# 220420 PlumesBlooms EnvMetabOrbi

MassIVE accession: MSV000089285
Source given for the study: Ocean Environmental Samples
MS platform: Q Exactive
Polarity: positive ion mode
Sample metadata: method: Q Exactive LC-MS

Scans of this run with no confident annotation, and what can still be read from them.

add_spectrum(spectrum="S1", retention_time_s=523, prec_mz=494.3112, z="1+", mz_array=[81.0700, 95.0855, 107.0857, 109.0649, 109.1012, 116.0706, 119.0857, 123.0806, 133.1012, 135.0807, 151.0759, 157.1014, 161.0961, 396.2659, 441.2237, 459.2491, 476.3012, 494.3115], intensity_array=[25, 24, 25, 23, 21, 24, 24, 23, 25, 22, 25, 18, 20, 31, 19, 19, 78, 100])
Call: Composition C27H44NO7+; not identified further. This scan alone may not settle the call. Confidence 0.98.
Annotated peaks: 81.0700: C6H9+; 95.0855: C7H11+; 107.0857: C8H11+; 109.0649: C7H9O+; 109.1012: C8H13+; 116.0706: C5H10NO2+; 119.0857: C9H11+; 123.0806: C8H11O+; 133.1012: C10H13+; 135.0807: C9H11O+; 151.0759: C9H11O2+; 157.1014: C12H13+; 161.0961: C11H13O+; 396.2659: C26H36O3+•; 476.3012: C27H42NO6+; 494.3115: precursor

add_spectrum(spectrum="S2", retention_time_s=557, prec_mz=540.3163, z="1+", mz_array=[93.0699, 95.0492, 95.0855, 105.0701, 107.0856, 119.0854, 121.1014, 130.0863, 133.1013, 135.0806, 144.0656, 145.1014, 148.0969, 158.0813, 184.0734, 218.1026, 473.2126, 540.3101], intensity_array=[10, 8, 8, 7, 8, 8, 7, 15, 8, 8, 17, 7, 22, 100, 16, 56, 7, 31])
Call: Candidate ion formulas, none certain: C28H46NO9+, score 0.78. If C28H46NO9+: peaks explained: 218.1026 C9H16NO5+, 158.0813 C7H12NO3+, 145.1014 C11H13+, 135.0806 C9H11O+, 133.1013 C10H13+, 121.1014 C9H13+, 119.0854 C9H11+, 107.0856 C8H11+, 105.0701 C8H9+, 95.0855 C7H11+, 95.0492 C6H7O+, 93.0699 C7H9+. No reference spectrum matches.

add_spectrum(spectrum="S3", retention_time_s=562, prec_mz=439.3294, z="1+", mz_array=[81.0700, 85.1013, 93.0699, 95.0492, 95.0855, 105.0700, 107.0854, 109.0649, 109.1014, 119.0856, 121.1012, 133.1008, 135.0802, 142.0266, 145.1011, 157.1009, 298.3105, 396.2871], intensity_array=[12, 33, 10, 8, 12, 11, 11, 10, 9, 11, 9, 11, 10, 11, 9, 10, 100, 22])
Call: Neutral losses: C2H8NO4P to 298.3105. Low-mass fragments fit 157.1009 C12H13+, 145.1011 C11H13+, 135.0802 C9H11O+, 133.1008 C10H13+, 121.1012 C9H13+, 119.0856 C9H11+, 109.1014 C8H13+, 109.0649 C7H9O+, 107.0854 C8H11+, 105.0700 C8H9+, 95.0855 C7H11+, 95.0492 C6H7O+, 93.0699 C7H9+, 85.1013 C6H13+, 81.0700 C6H9+. Formula: undetermined. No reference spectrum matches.

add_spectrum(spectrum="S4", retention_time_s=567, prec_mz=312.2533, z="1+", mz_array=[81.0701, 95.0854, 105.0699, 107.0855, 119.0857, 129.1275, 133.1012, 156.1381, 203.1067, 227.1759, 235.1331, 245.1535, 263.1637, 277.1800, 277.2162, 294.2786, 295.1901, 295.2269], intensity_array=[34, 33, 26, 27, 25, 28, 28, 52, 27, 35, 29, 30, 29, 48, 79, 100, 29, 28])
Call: Ion formula probably C18H34NO3+. Confidence 0.81.
Annotated peaks: 81.0701: C6H9+; 95.0854: C7H11+; 105.0699: C8H9+; 107.0855: C8H11+; 119.0857: C9H11+; 129.1275: C8H17O+; 133.1012: C10H13+; 156.1381: C9H18NO+; 277.2162: C18H29O2+; 295.2269: C18H31O3+

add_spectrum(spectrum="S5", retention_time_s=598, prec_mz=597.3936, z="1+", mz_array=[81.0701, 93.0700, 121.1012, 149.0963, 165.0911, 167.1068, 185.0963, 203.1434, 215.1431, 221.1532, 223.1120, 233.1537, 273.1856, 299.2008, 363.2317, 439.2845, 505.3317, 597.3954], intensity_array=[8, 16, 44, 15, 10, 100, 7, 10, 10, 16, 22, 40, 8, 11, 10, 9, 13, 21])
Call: Ion formula probably C40H53O4+. Likely class: Prenol lipids. Confidence 0.77.
Annotated peaks: 81.0701: C6H9+; 93.0700: C7H9+; 121.1012: C9H13+; 149.0963: C10H13O+; 165.0911: C10H13O2+; 167.1068: C10H15O2+; 185.0963: C13H13O+; 203.1434: C14H19O+; 215.1431: C15H19O+; 221.1532: C14H21O2+; 223.1120: C16H15O+; 233.1537: C15H21O2+; 273.1856: C18H25O2+; 299.2008: C20H27O2+; 363.2317: C25H31O2+; 439.2845: C28H39O4+; 505.3317: C33H45O4+; 597.3954: precursor

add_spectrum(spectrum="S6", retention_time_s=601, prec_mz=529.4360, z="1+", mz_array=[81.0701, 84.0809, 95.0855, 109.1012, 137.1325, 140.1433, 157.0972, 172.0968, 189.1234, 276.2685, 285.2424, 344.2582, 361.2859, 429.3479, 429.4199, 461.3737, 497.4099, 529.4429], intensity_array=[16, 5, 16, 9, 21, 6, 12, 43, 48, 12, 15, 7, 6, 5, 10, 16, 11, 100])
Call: Neutral losses: CH4O to 497.4099, C5H8 to 461.3737. Candidate ion formulas, none certain: C33H57N2O3+, score 0.80. The first would be C33H56N2O3 as [M+H]+. If C33H57N2O3+: assigned ions: 497.4099 C32H53N2O2+, 461.3737 C28H49N2O3+, 429.4199 C29H53N2+, 429.3479 C27H45N2O2+, 361.2859 C22H37N2O2+, 344.2582 C22H34NO2+, 285.2424 C17H33O3+, 276.2685 C19H34N+, 189.1234 C8H17N2O3+, 172.0968 C8H14NO3+, 157.0972 C7H13N2O2+, 140.1433 C9H18N+, 137.1325 C10H17+, 109.1012 C8H13+, 95.0855 C7H11+, 84.0809 C5H10N+, 81.0701 C6H9+. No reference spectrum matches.

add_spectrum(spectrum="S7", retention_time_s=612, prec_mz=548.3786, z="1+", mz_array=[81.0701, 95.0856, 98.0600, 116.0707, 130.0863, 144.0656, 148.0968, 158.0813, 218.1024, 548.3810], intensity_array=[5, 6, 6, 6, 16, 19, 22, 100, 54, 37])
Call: Candidate ion formulas, none certain: C28H54NO9+, score 0.72. If C28H54NO9+: main product ions: 218.1024 C9H16NO5+, 158.0813 C7H12NO3+, 95.0856 C7H11+, 81.0701 C6H9+. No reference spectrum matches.

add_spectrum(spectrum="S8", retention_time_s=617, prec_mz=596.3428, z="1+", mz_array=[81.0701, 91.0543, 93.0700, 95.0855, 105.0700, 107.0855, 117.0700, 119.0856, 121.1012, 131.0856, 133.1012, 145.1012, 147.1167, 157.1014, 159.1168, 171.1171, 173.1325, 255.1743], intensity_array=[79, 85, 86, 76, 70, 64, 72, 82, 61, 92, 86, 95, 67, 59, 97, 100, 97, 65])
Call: C31H50NO10+; most likely C31H46O10 as [M+NH4]+. No structure assigned. Confidence 0.88.
Annotated peaks: 81.0701: C6H9+; 91.0543: C7H7+; 93.0700: C7H9+; 95.0855: C7H11+; 105.0700: C8H9+; 107.0855: C8H11+; 117.0700: C9H9+; 119.0856: C9H11+; 121.1012: C9H13+; 131.0856: C10H11+; 133.1012: C10H13+; 145.1012: C11H13+; 147.1167: C11H15+; 157.1014: C12H13+; 159.1168: C12H15+; 171.1171: C13H15+; 173.1325: C13H17+; 255.1743: C18H23O+
